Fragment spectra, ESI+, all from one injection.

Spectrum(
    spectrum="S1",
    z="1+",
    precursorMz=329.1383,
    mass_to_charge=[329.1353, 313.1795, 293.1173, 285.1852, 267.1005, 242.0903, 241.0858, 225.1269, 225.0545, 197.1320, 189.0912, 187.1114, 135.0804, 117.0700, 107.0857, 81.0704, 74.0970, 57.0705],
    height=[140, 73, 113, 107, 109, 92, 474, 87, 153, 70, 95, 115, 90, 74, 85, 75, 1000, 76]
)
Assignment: Tentative composition C19H21O5+. Some main peaks are unassigned, so the spectrum may be mixed. tR 3.4 min.

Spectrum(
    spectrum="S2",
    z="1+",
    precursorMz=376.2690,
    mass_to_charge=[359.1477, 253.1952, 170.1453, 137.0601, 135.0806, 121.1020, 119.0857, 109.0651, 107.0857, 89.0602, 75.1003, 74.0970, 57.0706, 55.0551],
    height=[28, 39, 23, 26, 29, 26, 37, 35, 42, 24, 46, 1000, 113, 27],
    annotation=["", "", "", "", "", "", "", "", "C8H11+", "", "", "C4H12N+", "C4H9+", ""]
)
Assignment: Tentative composition C19H38NO6+. tR 2.5 min.

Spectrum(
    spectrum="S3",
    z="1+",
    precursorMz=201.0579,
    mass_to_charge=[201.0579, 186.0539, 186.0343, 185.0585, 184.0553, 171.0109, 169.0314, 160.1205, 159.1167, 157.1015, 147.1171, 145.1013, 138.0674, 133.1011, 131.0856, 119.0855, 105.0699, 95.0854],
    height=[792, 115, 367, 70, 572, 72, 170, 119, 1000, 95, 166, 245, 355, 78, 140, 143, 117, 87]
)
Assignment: Likely formula C9H12O3S ([M+H]+, ion C9H13O3S+). tR 3.2 min.

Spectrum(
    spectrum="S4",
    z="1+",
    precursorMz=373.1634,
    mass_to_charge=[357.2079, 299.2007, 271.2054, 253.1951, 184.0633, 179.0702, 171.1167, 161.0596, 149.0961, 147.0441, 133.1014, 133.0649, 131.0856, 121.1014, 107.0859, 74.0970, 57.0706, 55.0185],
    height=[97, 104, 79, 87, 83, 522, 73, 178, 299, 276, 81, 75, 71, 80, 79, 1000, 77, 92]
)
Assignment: Small ions: 107.0859 C8H11+. No formula scored well. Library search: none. tR 3.5 min.

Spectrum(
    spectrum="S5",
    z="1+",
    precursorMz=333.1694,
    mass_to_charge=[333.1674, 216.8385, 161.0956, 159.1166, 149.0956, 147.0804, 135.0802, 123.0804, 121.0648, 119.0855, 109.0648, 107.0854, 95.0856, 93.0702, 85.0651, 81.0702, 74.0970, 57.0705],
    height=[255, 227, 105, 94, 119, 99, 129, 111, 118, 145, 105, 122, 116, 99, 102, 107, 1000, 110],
    annotation=["C19H25O5+ (precursor)", "", "C11H13O+ loss of C8H12O4", "", "", "C10H11O+ loss of C9H14O4", "C9H11O+ loss of C10H14O4", "C8H11O+", "C8H9O+", "C9H11+", "C7H9O+", "C8H11+", "C7H11+", "C7H9+", "C5H9O+", "C6H9+", "", "C4H9+"]
)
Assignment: Likely formula C19H24O5 ([M+H]+, ion C19H25O5+). tR 2.9 min.

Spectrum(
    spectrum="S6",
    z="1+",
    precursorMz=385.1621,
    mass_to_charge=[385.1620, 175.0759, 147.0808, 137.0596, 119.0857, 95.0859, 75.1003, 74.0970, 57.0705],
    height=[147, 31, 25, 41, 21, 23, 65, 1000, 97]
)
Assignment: Ion formula C20H26NaO6+; adduct and structure open. This ion alone may not settle the call. Some main peaks are unassigned, so the spectrum may be mixed. tR 3.6 min.

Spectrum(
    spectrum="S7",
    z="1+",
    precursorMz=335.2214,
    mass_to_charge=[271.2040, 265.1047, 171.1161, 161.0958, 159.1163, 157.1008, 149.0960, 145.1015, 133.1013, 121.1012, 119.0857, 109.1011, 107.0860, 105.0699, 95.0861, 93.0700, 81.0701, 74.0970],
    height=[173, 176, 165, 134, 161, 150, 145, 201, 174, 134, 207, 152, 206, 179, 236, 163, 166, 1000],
    annotation=["", "", "", "C11H13O+ loss of C9H18O3", "", "", "", "", "", "", "C9H11+", "C8H13+", "C8H11+", "C8H9+", "C7H11+", "C7H9+", "C6H9+", ""]
)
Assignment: Likely formula C20H30O4 ([M+H]+, ion C20H31O4+). tR 3.3 min.
Candidates for C20H30O4 [M+H]+, with the chance of each: CC(C)C1(O)C=C2C(=O)CC3C(C)(C(=O)O)CCCC3(C)C2CC1 (35%) | trochelioid B, CC1=CCCC(C)(O)C(O)CCC(C)=CC2OC(=O)C(C)=C2CC1 (5%) | C=C1C(=O)OC2CC1C(O)CC(C)=CCCC(C)=CC(O)CC2C (5%) | 1,4-Dihydroxycembra-2E,7E,11Z-trien-20,10-olide (3), CC1=CCCC(C)(O)C=CC(O)(C(C)C)CCC2=CC(C1)OC2=O (4%) | Crassocolide d, C=C1C(=O)OC2CC(C)=CCCC(C)=CCCC(C)(O)C(O)CC12 (3%) | other (48%)

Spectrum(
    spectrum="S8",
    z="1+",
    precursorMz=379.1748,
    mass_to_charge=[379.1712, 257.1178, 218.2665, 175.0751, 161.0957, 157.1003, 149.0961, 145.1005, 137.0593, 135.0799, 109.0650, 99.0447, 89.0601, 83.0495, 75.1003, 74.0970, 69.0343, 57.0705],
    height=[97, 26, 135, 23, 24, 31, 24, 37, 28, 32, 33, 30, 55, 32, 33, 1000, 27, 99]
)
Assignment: Small ions: 89.0601 C4H9O2+, 74.0970 C4H12N+. No formula scored well. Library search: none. tR 2.7 min.

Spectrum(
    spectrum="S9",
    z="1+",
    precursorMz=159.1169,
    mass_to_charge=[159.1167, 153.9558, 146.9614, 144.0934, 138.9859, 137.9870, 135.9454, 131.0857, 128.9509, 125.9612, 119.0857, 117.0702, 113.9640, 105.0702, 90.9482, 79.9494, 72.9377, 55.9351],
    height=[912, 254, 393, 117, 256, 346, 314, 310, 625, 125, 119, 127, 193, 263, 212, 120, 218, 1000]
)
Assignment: Tentative composition C12H15+. May be an in-source fragment. Some main peaks are unassigned, so the spectrum may be mixed. tR 3.3 min.

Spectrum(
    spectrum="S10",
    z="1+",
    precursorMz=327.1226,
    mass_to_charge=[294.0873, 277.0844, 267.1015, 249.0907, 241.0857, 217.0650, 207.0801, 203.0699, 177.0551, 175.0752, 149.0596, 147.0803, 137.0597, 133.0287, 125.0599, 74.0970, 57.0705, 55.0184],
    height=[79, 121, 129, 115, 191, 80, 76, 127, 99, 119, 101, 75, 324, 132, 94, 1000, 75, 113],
    annotation=["", "", "C17H15O3+ loss of C2H4O2", "C17H13O2+ loss of C2H6O3", "C15H13O3+ loss of C4H6O2", "C16H9O+ loss of C3H10O4", "C15H11O+ loss of C4H8O4", "C12H11O3+ loss of C7H8O2", "C10H9O3+ loss of C9H10O2", "C11H11O2+ loss of C8H8O3", "C9H9O2+ loss of C10H10O3", "C10H11O+ loss of C9H8O4", "C8H9O2+ loss of C11H10O3", "C8H5O2+ loss of C11H14O3", "C7H9O2+", "", "C4H9+", "C3H3O+"]
)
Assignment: Tentative composition C19H19O5+. tR 3.4 min.

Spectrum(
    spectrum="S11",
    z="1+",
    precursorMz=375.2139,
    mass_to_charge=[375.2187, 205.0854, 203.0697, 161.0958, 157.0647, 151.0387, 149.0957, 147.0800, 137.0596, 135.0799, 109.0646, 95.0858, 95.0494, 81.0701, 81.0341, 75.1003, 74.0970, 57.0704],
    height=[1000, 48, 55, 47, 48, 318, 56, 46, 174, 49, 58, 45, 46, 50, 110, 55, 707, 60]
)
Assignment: Small ions: 157.0647 C11H9O+, 151.0387 C8H7O3+, 109.0646 C7H9O+, 95.0858 C7H11+, 95.0494 C6H7O+, 81.0701 C6H9+, 57.0704 C4H9+. No formula scored well. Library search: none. tR 3.6 min.

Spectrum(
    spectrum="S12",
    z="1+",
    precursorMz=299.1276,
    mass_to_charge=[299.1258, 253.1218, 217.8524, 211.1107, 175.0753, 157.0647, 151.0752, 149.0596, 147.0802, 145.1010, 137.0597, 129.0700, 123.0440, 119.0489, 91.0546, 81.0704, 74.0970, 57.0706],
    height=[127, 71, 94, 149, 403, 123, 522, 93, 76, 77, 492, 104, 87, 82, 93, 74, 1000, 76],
    annotation=["C18H19O4+ (precursor)", "C17H17O2+ loss of CH2O2", "", "", "C11H11O2+ loss of C7H8O2", "C11H9O+ loss of C7H10O3", "C9H11O2+ loss of C9H8O2", "C9H9O2+ loss of C9H10O2", "C10H11O+ loss of C8H8O3", "", "C8H9O2+ loss of C10H10O2", "C10H9+ loss of C8H10O4", "C7H7O2+ loss of C11H12O2", "C8H7O+ loss of C10H12O3", "C7H7+", "C6H9+", "", "C4H9+"]
)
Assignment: Likely formula C18H18O4 ([M+H]+, ion C18H19O4+). tR 3.0 min.

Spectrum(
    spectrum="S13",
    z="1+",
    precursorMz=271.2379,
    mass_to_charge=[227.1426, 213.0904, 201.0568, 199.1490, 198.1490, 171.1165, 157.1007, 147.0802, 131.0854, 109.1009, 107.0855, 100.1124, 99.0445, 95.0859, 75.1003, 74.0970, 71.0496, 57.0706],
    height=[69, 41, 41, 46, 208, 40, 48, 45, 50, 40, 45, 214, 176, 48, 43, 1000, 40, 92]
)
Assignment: Small ions: 100.1124 C6H14N+, 99.0445 C5H7O2+. No formula scored well. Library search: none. tR 3.0 min.

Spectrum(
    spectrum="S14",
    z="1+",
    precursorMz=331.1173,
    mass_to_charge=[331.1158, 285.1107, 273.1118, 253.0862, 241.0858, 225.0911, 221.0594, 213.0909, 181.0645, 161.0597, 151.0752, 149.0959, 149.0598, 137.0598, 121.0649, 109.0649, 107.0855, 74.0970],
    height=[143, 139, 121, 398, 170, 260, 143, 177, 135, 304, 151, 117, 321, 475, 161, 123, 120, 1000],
    annotation=["C18H19O6+ (precursor)", "", "C16H17O4+ loss of C2H2O2", "C16H13O3+ loss of C2H6O3", "C15H13O3+ loss of C3H6O3", "C15H13O2+ loss of C3H6O4", "C15H9O2+ loss of C3H10O4", "C14H13O2+ loss of C4H6O4", "C13H9O+ loss of C5H10O5", "C10H9O2+ loss of C8H10O4", "C9H11O2+ loss of C9H8O4", "", "C9H9O2+ loss of C9H10O4", "C8H9O2+ loss of C10H10O4", "C8H9O+", "C7H9O+", "C8H11+", ""]
)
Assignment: Likely formula C18H18O6 ([M+H]+, ion C18H19O6+). tR 2.8 min.

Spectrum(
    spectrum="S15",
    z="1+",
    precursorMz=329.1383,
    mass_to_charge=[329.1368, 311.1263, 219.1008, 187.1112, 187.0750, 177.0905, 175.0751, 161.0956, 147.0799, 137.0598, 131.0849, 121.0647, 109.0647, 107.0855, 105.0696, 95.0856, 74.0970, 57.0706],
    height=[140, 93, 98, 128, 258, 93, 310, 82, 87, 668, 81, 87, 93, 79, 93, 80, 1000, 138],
    annotation=["C19H21O5+ (precursor)", "", "", "C13H15O+ loss of C6H6O4", "C12H11O2+ loss of C7H10O3", "C11H13O2+ loss of C8H8O3", "C11H11O2+ loss of C8H10O3", "C11H13O+ loss of C8H8O4", "C10H11O+ loss of C9H10O4", "C8H9O2+ loss of C11H12O3", "", "C8H9O+", "C7H9O+", "C8H11+", "C8H9+", "C7H11+", "", "C4H9+"]
)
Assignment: Ion formula C19H21O5+; adduct and structure open. tR 3.0 min.

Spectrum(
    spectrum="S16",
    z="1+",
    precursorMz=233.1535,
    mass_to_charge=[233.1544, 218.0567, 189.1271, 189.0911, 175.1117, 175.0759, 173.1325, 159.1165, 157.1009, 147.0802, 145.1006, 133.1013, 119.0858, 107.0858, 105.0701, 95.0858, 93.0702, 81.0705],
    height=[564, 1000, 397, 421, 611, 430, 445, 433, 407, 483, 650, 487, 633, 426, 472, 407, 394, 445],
    annotation=["C15H21O2+ (precursor)", "", "C13H17O+ loss of C2H4O", "C12H13O2+ loss of C3H8", "C12H15O+ loss of C3H6O", "C11H11O2+ loss of C4H10", "", "", "", "C10H11O+ loss of C5H10O", "", "", "C9H11+ loss of C6H10O2", "C8H11+ loss of C7H10O2", "C8H9+ loss of C7H12O2", "C7H11+ loss of C8H10O2", "C7H9+ loss of C8H12O2", "C6H9+ loss of C9H12O2"]
)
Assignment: Ion formula C15H21O2+; adduct and structure open. tR 3.2 min.

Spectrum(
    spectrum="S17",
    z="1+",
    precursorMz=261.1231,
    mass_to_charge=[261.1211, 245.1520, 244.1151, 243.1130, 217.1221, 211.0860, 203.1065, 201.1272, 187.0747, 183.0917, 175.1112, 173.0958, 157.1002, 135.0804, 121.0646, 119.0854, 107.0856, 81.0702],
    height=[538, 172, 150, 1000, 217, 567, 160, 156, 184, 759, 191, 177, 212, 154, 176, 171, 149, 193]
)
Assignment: Neutral losses: H2O to 243.1130. Small ions: 173.0958 C12H13O+, 135.0804 C9H11O+, 121.0646 C8H9O+, 119.0854 C9H11+, 107.0856 C8H11+, 81.0702 C6H9+. No formula scored well. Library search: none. tR 3.1 min.

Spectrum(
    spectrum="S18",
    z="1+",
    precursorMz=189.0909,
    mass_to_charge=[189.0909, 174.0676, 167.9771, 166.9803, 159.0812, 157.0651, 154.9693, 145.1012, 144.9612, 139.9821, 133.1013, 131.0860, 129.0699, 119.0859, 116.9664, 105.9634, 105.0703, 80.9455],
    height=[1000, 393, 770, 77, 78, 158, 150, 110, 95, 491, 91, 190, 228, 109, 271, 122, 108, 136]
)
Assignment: Tentative composition C12H13O2+. tR 3.7 min.

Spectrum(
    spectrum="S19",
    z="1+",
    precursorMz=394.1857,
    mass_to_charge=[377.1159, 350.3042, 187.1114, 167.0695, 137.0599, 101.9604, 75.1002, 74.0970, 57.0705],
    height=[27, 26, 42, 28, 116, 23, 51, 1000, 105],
    annotation=["", "", "C13H15O+", "", "C8H9O2+", "", "", "", "C4H9+"]
)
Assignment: Tentative composition C20H28NO7+. tR 2.6 min.

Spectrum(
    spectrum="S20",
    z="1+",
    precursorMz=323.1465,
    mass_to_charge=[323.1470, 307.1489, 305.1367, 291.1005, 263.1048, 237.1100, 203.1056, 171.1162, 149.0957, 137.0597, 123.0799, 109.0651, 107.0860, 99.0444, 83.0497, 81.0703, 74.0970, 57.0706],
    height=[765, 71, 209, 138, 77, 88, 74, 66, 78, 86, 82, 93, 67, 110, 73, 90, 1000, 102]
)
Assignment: Tentative composition C15H24NaO6+. This spectrum alone may not be enough to confirm it. tR 2.7 min.

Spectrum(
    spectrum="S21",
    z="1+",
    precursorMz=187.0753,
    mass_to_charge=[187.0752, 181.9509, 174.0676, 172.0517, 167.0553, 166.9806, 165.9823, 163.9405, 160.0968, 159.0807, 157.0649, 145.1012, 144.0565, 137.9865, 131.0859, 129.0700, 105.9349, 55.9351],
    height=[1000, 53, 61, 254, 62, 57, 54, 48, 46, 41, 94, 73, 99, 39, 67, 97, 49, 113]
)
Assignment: Ion formula C12H11O2+; adduct and structure open. tR 3.0 min.

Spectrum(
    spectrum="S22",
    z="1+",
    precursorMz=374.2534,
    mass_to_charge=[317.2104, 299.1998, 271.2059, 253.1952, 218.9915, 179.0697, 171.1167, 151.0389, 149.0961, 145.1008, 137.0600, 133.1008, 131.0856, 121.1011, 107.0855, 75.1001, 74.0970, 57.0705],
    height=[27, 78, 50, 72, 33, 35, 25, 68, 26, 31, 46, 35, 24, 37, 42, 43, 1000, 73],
    annotation=["", "", "", "", "", "", "", "C8H7O3+", "", "", "C8H9O2+", "", "", "", "C8H11+", "", "", "C4H9+"]
)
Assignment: Tentative composition C19H36NO6+. This spectrum alone may not be enough to confirm it. tR 3.0 min.

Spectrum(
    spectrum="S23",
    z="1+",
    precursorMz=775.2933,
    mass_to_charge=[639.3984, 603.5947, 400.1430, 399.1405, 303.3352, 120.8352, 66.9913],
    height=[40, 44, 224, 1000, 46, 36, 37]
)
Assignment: Tentative composition C40H48NaO14+. tR 2.6 min.

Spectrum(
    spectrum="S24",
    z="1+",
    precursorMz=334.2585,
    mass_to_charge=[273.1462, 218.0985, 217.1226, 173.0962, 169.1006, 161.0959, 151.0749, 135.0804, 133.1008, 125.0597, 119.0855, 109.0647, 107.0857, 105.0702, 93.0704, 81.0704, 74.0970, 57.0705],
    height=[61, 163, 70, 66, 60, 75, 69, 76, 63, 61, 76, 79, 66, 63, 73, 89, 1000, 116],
    annotation=["", "", "", "C12H13O+ loss of C5H23NO4", "C13H13+ loss of C4H23NO5", "C11H13O+ loss of C6H23NO4", "C9H11O2+ loss of C8H25NO3", "C9H11O+ loss of C8H25NO4", "", "C7H9O2+", "C9H11+", "C7H9O+", "C8H11+", "C8H9+", "C7H9+", "C6H9+", "C4H12N+", "C4H9+"]
)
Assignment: Tentative composition C17H36NO5+. tR 2.6 min.

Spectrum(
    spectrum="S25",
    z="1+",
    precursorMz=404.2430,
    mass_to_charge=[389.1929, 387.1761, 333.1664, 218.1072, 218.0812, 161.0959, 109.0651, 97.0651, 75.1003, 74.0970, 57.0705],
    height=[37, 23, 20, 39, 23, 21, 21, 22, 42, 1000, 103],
    annotation=["", "", "", "", "", "", "", "", "", "", "C4H9+"]
)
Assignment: Tentative composition C23H34NO5+. A better scan would help confirm this. tR 3.4 min.

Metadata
Source given for the study: environmental samples
Mass spectrometer: Q Exactive HF
Preparation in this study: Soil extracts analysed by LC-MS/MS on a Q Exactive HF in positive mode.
Method: positive mode LC-MS/MS, Q Exactive HF
Material: forest soil
Setting: forest
Dataset: Tuebingen Forest Soil Meta-Metabolome
